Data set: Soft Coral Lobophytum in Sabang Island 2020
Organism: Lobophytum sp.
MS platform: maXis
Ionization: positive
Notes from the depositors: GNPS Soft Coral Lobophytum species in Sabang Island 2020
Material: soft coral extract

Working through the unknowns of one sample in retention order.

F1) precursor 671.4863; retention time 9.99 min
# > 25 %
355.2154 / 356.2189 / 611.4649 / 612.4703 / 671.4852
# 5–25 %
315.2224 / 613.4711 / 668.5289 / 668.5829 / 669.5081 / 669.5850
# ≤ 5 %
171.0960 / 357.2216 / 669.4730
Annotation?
Best ion formula, uncertain: C39H68NaO7+.

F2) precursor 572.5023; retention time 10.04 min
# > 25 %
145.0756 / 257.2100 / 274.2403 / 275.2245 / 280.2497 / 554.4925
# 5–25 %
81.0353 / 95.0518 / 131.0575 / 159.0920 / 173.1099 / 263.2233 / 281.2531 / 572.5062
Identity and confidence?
Fragments with one fitting formula: 159.0920 C10H11N2+, 145.0756 C9H9N2+. Often a marker: 159.0920 (tryptophan immonium); isomers are possible.

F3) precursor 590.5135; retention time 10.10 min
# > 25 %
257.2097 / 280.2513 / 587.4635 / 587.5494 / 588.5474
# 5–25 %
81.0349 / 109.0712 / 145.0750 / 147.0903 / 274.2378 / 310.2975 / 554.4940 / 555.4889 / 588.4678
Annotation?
No confident match or formula.

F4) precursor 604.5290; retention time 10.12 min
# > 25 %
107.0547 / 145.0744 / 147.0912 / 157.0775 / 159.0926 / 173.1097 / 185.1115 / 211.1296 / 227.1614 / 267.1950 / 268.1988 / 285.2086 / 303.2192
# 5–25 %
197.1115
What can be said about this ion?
Fragments with one fitting formula: 147.0912 C9H11N2+.

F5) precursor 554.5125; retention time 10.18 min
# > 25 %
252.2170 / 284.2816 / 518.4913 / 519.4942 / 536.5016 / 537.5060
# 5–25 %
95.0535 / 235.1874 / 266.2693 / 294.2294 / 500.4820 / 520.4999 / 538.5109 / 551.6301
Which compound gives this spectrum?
Neutral losses: H2O to 536.5016, 2 H2O to 518.4913.

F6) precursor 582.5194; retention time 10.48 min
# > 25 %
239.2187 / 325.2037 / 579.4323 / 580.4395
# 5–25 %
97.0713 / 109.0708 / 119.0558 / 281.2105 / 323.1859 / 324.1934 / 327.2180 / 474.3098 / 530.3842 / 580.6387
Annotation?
Not annotated.

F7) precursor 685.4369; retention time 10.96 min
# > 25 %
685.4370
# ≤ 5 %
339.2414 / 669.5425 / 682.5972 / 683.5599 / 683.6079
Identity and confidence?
Composition C42H63NaO4P+; not identified further. Another ion of the same compound would help confirm this.

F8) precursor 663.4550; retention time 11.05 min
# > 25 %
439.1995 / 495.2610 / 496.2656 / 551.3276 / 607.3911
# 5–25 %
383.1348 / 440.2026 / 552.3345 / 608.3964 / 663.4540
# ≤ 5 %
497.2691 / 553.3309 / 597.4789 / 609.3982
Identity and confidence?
Best ion formula, uncertain: C42H64O4P+. The call may need more than this one scan.
